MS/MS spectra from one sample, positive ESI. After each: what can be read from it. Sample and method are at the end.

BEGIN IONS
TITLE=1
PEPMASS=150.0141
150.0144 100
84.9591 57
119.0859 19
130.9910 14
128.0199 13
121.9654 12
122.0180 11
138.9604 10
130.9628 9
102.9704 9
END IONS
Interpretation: Precursor loses CO to 122.0180. Observed at 51 s.

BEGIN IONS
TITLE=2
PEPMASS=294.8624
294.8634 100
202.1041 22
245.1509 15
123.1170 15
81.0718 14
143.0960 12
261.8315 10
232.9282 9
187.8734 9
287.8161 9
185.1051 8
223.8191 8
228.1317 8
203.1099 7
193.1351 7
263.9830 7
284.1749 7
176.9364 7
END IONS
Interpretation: Unknown. Observed at 126 s.

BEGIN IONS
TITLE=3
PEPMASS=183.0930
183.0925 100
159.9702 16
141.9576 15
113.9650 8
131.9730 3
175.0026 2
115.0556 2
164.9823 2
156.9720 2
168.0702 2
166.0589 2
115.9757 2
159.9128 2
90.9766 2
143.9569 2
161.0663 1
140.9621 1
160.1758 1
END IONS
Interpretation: Reads as inorganic or metal-containing ion. Observed at 130 s.

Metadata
Species: Mus musculus
Instrument: maXis
Health: autism spectrum disorder model
Study: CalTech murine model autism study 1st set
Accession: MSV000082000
